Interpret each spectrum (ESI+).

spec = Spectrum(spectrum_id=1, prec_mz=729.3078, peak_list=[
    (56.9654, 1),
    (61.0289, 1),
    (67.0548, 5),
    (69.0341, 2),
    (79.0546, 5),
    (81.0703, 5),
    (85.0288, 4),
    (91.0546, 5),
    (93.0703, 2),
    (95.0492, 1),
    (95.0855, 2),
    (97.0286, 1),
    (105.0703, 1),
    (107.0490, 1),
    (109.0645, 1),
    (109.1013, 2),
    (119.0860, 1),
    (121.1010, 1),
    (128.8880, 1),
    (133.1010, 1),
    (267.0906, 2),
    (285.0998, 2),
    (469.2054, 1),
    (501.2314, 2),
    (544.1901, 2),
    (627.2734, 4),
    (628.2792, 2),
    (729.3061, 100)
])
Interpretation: Small ions: 133.1010 C10H13+, 121.1010 C9H13+, 119.0860 C9H11+, 109.1013 C8H13+, 105.0703 C8H9+, 97.0286 C5H5O2+, 95.0855 C7H11+, 95.0492 C6H7O+, 93.0703 C7H9+, 91.0546 C7H7+, 85.0288 C4H5O2+, 81.0703 C6H9+, 79.0546 C6H7+, 69.0341 C4H5O+, 67.0548 C5H7+, 61.0289 C2H5O2+. Often a marker: 91.0546 (benzyl or tropylium); isomers are possible. Tentative formulas, best first: C33H49N2O16+ 0.45. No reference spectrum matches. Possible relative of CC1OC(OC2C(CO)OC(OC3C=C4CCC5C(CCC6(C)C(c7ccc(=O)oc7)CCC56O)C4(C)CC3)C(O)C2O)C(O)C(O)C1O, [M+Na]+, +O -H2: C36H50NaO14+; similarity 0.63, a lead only. Energy setting: 27.5.

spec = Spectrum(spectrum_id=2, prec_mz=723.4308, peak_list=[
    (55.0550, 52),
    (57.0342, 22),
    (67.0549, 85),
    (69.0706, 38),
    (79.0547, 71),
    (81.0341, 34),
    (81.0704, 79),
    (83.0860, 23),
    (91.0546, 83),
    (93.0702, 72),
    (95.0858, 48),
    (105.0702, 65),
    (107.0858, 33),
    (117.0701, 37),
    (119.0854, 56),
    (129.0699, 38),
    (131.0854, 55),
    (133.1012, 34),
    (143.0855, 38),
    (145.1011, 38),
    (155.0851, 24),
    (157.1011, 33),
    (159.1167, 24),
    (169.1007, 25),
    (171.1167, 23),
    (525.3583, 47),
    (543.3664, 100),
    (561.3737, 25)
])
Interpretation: Neutral losses: C6H12O6 to 543.3664. Tentative formulas, best first: C39H63O12+ 0.62. If right, neutral C39H62O12, [M+H]+. If C39H63O12+: main product ions: 543.3664 C33H51O6+, 525.3583 C33H49O5+, 171.1167 C13H15+, 169.1007 C13H13+, 159.1167 C12H15+, 157.1011 C12H13+, 155.0851 C12H11+, 145.1011 C11H13+, 143.0855 C11H11+, 133.1012 C10H13+, 131.0854 C10H11+, 129.0699 C10H9+, 119.0854 C9H11+, 117.0701 C9H9+, 107.0858 C8H11+, 105.0702 C8H9+, 95.0858 C7H11+, 93.0702 C7H9+, 91.0546 C7H7+, 83.0860 C6H11+, 81.0704 C6H9+, 81.0341 C5H5O+, 79.0547 C6H7+, 69.0706 C5H9+, 67.0549 C5H7+, 57.0342 C3H5O+, 55.0550 C4H7+. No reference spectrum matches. Energy setting: 27.5.

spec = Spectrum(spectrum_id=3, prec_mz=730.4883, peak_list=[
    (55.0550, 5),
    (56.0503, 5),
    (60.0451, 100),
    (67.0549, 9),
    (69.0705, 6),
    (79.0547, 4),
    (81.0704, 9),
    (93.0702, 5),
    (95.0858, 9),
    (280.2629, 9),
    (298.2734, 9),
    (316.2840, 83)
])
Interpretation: Tentative formulas, best first: C42H68NO9+ 0.60. If right, neutral C42H67NO9, [M+H]+. If C42H68NO9+: fragments: 316.2840 C18H38NO3+, 298.2734 C18H36NO2+, 280.2629 C18H34NO+, 95.0858 C7H11+, 93.0702 C7H9+, 81.0704 C6H9+, 79.0547 C6H7+, 69.0705 C5H9+, 67.0549 C5H7+, 60.0451 C2H6NO+, 56.0503 C3H6N+, 55.0550 C4H7+. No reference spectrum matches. Energy setting: 27.5.

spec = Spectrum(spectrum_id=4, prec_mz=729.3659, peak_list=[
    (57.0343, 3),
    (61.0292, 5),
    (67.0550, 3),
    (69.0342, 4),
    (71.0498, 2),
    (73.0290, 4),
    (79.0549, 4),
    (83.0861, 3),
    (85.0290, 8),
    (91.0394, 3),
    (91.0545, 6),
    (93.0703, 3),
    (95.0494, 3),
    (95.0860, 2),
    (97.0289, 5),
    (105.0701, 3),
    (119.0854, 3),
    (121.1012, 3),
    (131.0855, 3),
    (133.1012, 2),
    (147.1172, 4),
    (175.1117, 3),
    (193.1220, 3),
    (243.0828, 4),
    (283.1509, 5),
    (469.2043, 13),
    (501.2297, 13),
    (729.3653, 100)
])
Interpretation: Small ions: 147.1172 C11H15+, 133.1012 C10H13+, 131.0855 C10H11+, 121.1012 C9H13+, 119.0854 C9H11+, 105.0701 C8H9+, 97.0289 C5H5O2+, 95.0860 C7H11+, 95.0494 C6H7O+, 93.0703 C7H9+, 91.0545 C7H7+, 91.0394 C3H7O3+, 85.0290 C4H5O2+, 83.0861 C6H11+, 79.0549 C6H7+, 73.0290 C3H5O2+, 71.0498 C4H7O+, 69.0342 C4H5O+, 67.0550 C5H7+, 61.0292 C2H5O2+. Often a marker: 91.0545 (benzyl or tropylium); isomers are possible. Tentative formulas, best first: C34H58NaO15+ 0.11. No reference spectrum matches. Energy setting: 27.5.

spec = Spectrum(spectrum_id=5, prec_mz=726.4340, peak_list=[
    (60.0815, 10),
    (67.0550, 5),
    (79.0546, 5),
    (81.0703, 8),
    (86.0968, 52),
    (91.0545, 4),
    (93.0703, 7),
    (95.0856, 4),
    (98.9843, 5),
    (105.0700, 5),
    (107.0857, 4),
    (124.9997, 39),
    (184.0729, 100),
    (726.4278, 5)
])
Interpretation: Tentative formulas, best first: C38H65NO10P+ 0.65. If right, neutral C38H64NO10P, [M+H]+. If C38H65NO10P+: fragments: 184.0729 C5H15NO4P+, 124.9997 C2H6O4P+, 107.0857 C8H11+, 105.0700 C8H9+, 98.9843 H4O4P+, 95.0856 C7H11+, 93.0703 C7H9+, 91.0545 C7H7+, 86.0968 C5H12N+, 81.0703 C6H9+, 79.0546 C6H7+, 67.0550 C5H7+, 60.0815 C3H10N+. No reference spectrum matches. Energy setting: 27.5.

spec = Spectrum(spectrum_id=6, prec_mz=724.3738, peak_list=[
    (55.0187, 31, "C3H3O+"),
    (55.0550, 45, "C4H7+"),
    (57.0343, 37, "C3H5O+"),
    (67.0549, 52, "C5H7+"),
    (79.0547, 54, "C6H7+"),
    (81.0339, 28, "C5H5O+"),
    (81.0703, 34, "C6H9+"),
    (83.0496, 26, "C5H7O+"),
    (83.0859, 16, "C6H11+"),
    (91.0546, 34, "C7H7+"),
    (93.0702, 31, "C7H9+"),
    (95.0494, 34, "C6H7O+"),
    (95.0858, 16, "C7H11+"),
    (97.0286, 14, "C5H5O2+"),
    (97.1014, 28, "C7H13+"),
    (98.0729, 15),
    (105.0701, 20, "C8H9+"),
    (107.0856, 22, "C8H11+"),
    (116.0469, 33),
    (119.0855, 17, "C9H11+"),
    (125.0961, 31, "C8H13O+"),
    (129.0545, 77, "C6H9O3+"),
    (143.0703, 18, "C7H11O3+"),
    (157.0858, 36, "C8H13O3+"),
    (189.1117, 14, "C9H17O4+"),
    (227.1275, 21, "C12H19O4+"),
    (301.1639, 100, "C15H25O6+"),
    (527.2838, 74, "C27H43O10+")
])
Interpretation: Ion C33H58NO16+, likely [M+NH4]+ of C33H54O16; structure open. Energy setting: 27.5.

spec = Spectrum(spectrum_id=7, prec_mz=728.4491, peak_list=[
    (60.0815, 9, "C3H10N+"),
    (71.0735, 5),
    (86.0969, 47, "C5H12N+"),
    (98.9844, 4, "H4O4P+"),
    (124.9998, 34, "C2H6O4P+"),
    (184.0730, 100, "C5H15NO4P+"),
    (728.4482, 10, "C38H67NO10P+ (precursor)")
])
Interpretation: Tentatively the lipid PS 32:4 (C38H66NO10P, [M+H]+). Energy setting: 27.5.

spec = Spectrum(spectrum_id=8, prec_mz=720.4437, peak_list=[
    (60.0815, 9, "C3H10N+"),
    (86.0969, 49, "C5H12N+"),
    (98.9845, 6, "H4O4P+"),
    (124.9998, 35, "C2H6O4P+"),
    (184.0730, 100, "C5H15NO4P+"),
    (720.4438, 10, "C36H67NO11P+ (precursor)")
])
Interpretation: Likely the lipid PC 28:3;O3 (C36H66NO11P, [M+H]+). Energy setting: 27.5.

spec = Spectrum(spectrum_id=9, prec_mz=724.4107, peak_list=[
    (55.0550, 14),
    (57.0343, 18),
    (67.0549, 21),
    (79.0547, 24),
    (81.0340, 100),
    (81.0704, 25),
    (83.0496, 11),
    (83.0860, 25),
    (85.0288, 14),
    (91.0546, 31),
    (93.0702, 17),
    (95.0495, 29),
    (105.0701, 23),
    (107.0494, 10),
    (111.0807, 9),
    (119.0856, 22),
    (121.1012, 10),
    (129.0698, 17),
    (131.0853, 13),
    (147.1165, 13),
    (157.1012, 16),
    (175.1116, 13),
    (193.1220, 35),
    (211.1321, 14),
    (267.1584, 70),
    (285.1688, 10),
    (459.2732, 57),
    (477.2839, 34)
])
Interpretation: Small ions: 157.1012 C12H13+, 147.1165 C11H15+, 131.0853 C10H11+, 129.0698 C10H9+, 121.1012 C9H13+, 119.0856 C9H11+, 111.0807 C7H11O+, 107.0494 C7H7O+, 105.0701 C8H9+, 95.0495 C6H7O+, 93.0702 C7H9+, 91.0546 C7H7+, 85.0288 C4H5O2+, 83.0860 C6H11+, 83.0496 C5H7O+, 81.0704 C6H9+, 81.0340 C5H5O+, 79.0547 C6H7+, 67.0549 C5H7+, 57.0343 C3H5O+. Often a marker: 91.0546 (benzyl or tropylium); isomers are possible. No confident formula. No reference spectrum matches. Energy setting: 27.5.

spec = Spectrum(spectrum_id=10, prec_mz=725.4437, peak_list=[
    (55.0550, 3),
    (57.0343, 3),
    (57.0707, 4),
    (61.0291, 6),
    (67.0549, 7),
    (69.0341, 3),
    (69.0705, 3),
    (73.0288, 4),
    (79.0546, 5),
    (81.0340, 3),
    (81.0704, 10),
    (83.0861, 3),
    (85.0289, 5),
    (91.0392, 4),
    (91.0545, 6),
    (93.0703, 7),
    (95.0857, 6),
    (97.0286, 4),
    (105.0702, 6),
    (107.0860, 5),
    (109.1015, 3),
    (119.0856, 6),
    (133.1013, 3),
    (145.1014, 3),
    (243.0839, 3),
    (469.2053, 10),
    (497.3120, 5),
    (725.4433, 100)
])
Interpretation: Small ions: 145.1014 C11H13+, 133.1013 C10H13+, 119.0856 C9H11+, 109.1015 C8H13+, 107.0860 C8H11+, 105.0702 C8H9+, 97.0286 C5H5O2+, 95.0857 C7H11+, 93.0703 C7H9+, 91.0545 C7H7+, 91.0392 C3H7O3+, 85.0289 C4H5O2+, 83.0861 C6H11+, 81.0704 C6H9+, 81.0340 C5H5O+, 79.0546 C6H7+, 73.0288 C3H5O2+, 69.0705 C5H9+, 69.0341 C4H5O+, 67.0549 C5H7+, 61.0291 C2H5O2+, 55.0550 C4H7+. Often a marker: 91.0545 (benzyl or tropylium); isomers are possible. Tentative formulas, best first: C39H65O12+ 0.11. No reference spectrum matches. Energy setting: 27.5.

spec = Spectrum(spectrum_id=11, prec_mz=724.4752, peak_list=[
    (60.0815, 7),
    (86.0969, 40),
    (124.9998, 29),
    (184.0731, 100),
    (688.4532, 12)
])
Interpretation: Neutral losses: 2 H2O to 688.4532. Small ions: 86.0969 C5H12N+, 60.0815 C3H10N+. Tentative formulas, best first: C36H71NO11P+ 0.50. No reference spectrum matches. Energy setting: 27.5.

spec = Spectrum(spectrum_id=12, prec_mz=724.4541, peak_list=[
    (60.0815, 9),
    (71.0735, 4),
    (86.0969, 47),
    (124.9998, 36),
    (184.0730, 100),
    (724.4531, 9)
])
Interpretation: Tentative formulas, best first: C39H67NO9P+ 0.50. If right, neutral C39H66NO9P, [M+H]+. If C39H67NO9P+: assigned ions: 184.0730 C5H15NO4P+, 124.9998 C2H6O4P+, 86.0969 C5H12N+, 60.0815 C3H10N+. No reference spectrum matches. Energy setting: 27.5.

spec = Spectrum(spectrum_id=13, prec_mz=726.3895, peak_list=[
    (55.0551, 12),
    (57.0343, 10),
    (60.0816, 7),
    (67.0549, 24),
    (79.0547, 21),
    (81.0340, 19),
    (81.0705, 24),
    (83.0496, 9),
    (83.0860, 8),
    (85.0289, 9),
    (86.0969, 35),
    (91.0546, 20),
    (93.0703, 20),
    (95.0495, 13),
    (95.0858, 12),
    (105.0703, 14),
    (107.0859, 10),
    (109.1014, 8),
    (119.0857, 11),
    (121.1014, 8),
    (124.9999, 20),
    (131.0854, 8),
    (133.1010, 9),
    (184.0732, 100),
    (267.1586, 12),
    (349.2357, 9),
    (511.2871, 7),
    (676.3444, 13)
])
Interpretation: Small ions: 133.1010 C10H13+, 131.0854 C10H11+, 121.1014 C9H13+, 119.0857 C9H11+, 109.1014 C8H13+, 107.0859 C8H11+, 105.0703 C8H9+, 95.0858 C7H11+, 95.0495 C6H7O+, 93.0703 C7H9+, 91.0546 C7H7+, 86.0969 C5H12N+, 85.0289 C4H5O2+, 83.0860 C6H11+, 83.0496 C5H7O+, 81.0705 C6H9+, 81.0340 C5H5O+, 79.0547 C6H7+, 67.0549 C5H7+. Often a marker: 91.0546 (benzyl or tropylium); isomers are possible. No confident formula. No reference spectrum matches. Energy setting: 27.5.

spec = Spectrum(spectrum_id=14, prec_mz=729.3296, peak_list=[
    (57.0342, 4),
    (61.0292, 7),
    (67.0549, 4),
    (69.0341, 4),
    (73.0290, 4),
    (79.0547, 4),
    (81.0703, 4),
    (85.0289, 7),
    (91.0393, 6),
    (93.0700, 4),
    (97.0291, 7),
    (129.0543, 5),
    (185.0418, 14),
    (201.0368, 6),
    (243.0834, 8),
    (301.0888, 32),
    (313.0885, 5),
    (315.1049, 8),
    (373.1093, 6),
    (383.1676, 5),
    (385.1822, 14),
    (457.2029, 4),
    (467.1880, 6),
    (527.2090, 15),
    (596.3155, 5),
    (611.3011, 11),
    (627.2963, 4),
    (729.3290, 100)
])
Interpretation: Small ions: 97.0291 C5H5O2+, 93.0700 C7H9+, 91.0393 C3H7O3+, 85.0289 C4H5O2+, 81.0703 C6H9+, 79.0547 C6H7+, 73.0290 C3H5O2+, 69.0341 C4H5O+, 67.0549 C5H7+, 61.0292 C2H5O2+, 57.0342 C3H5O+. No confident formula. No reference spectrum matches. Energy setting: 27.5.

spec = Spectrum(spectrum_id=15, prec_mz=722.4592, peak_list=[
    (60.0815, 9, "C3H10N+"),
    (86.0969, 44, "C5H12N+"),
    (124.9998, 30, "C2H6O4P+"),
    (184.0730, 100, "C5H15NO4P+"),
    (722.4602, 10, "C36H69NO11P+ (precursor)")
])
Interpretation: Tentatively the lipid PC 28:2;O3 (C36H68NO11P, [M+H]+). Energy setting: 27.5.

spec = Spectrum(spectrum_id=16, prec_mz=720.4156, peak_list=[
    (55.0550, 34, "C4H7+"),
    (57.0341, 22, "C3H5O+"),
    (67.0549, 60, "C5H7+"),
    (69.0704, 22, "C5H9+"),
    (79.0547, 60, "C6H7+"),
    (81.0339, 100, "C5H5O+"),
    (81.0703, 53, "C6H9+"),
    (83.0496, 30, "C5H7O+"),
    (83.0860, 29, "C6H11+"),
    (85.0288, 40, "C4H5O2+"),
    (91.0545, 71, "C7H7+"),
    (93.0702, 60, "C7H9+"),
    (95.0493, 42, "C6H7O+"),
    (95.0860, 31, "C7H11+"),
    (105.0701, 52, "C8H9+"),
    (107.0856, 22, "C8H11+"),
    (119.0854, 44, "C9H11+"),
    (131.0852, 21, "C10H11+"),
    (157.1009, 23, "C12H13+"),
    (193.1222, 33, "C12H17O2+"),
    (211.1324, 33, "C12H19O3+"),
    (221.1531, 40, "C14H21O2+"),
    (239.1630, 39),
    (285.1683, 38),
    (313.2002, 22, "C17H29O5+"),
    (487.3023, 21),
    (505.3209, 25),
    (523.3282, 62, "C29H47O8+")
])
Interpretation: Tentatively the lipid MGDG 26:4;O4 (C35H58O14, [M+NH4]+). Energy setting: 27.5.

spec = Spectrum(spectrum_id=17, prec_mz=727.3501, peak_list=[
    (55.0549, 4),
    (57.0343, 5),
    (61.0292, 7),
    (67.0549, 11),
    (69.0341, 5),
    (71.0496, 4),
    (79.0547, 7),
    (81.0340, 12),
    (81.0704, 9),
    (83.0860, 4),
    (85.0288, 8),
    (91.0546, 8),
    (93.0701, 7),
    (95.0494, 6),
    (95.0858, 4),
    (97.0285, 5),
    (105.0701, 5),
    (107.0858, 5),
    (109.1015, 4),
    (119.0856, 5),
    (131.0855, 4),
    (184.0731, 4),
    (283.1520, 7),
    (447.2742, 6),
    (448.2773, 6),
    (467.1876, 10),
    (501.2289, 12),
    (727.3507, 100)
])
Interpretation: Small ions: 131.0855 C10H11+, 119.0856 C9H11+, 109.1015 C8H13+, 107.0858 C8H11+, 105.0701 C8H9+, 97.0285 C5H5O2+, 95.0858 C7H11+, 95.0494 C6H7O+, 93.0701 C7H9+, 91.0546 C7H7+, 85.0288 C4H5O2+, 83.0860 C6H11+, 81.0704 C6H9+, 81.0340 C5H5O+, 79.0547 C6H7+, 71.0496 C4H7O+, 69.0341 C4H5O+, 67.0549 C5H7+, 61.0292 C2H5O2+, 55.0549 C4H7+. Often a marker: 91.0546 (benzyl or tropylium); isomers are possible. Tentative formulas, best first: C34H56NaO15+ 0.12. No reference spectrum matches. Energy setting: 27.5.

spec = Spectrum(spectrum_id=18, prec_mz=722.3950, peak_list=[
    (55.0550, 16, "C4H7+"),
    (57.0342, 17, "C3H5O+"),
    (67.0549, 26, "C5H7+"),
    (79.0547, 31, "C6H7+"),
    (81.0340, 77, "C5H5O+"),
    (81.0703, 31, "C6H9+"),
    (83.0497, 12, "C5H7O+"),
    (83.0860, 23, "C6H11+"),
    (91.0546, 25, "C7H7+"),
    (93.0702, 39, "C7H9+"),
    (95.0494, 31, "C6H7O+"),
    (95.0858, 29, "C7H11+"),
    (105.0702, 19, "C8H9+"),
    (107.0494, 18, "C7H7O+"),
    (107.0856, 23, "C8H11+"),
    (119.0856, 23, "C9H11+"),
    (121.1011, 18, "C9H13+"),
    (131.0853, 12, "C10H11+"),
    (135.1167, 37, "C10H15+"),
    (145.1010, 26, "C11H13+"),
    (163.1115, 51, "C11H15O+"),
    (193.1221, 22, "C12H17O2+"),
    (227.1274, 36, "C12H19O4+"),
    (267.1584, 71, "C15H23O4+"),
    (283.1534, 40, "C15H23O5+"),
    (475.2680, 100),
    (493.2795, 16),
    (525.3038, 14, "C28H45O9+")
])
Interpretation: Ion formula probably C34H60NO15+. Energy setting: 27.5.

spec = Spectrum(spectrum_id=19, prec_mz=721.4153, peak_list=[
    (55.0187, 26, "C3H3O+"),
    (55.0550, 37, "C4H7+"),
    (67.0549, 65, "C5H7+"),
    (69.0705, 33, "C5H9+"),
    (79.0548, 60, "C6H7+"),
    (81.0340, 99, "C5H5O+"),
    (81.0703, 71, "C6H9+"),
    (83.0496, 27, "C5H7O+"),
    (91.0546, 78, "C7H7+"),
    (93.0702, 48, "C7H9+"),
    (95.0495, 33, "C6H7O+"),
    (95.0858, 44, "C7H11+"),
    (97.0651, 37, "C6H9O+"),
    (105.0701, 100, "C8H9+"),
    (107.0495, 30, "C7H7O+"),
    (107.0857, 24, "C8H11+"),
    (119.0856, 60, "C9H11+"),
    (131.0855, 36, "C10H11+"),
    (133.1010, 41, "C10H13+"),
    (147.1168, 25, "C11H15+"),
    (193.1222, 27, "C12H17O2+"),
    (211.1324, 25, "C12H19O3+"),
    (267.1582, 30, "C15H23O4+"),
    (275.2001, 59, "C18H27O2+"),
    (349.2373, 32, "C21H33O4+"),
    (429.2114, 35, "C21H33O9+"),
    (541.3517, 69, "C33H49O6+"),
    (703.4042, 61, "C39H59O11+")
])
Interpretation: Ion C39H61O12+, likely [M+H]+ of C39H60O12; structure open. Energy setting: 27.5.

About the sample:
Study organism: Cercis glabra
MS platform: Q Exactive
Dataset: Reference metabolome of Cercis glabra, several tissues, redundant spectra removed
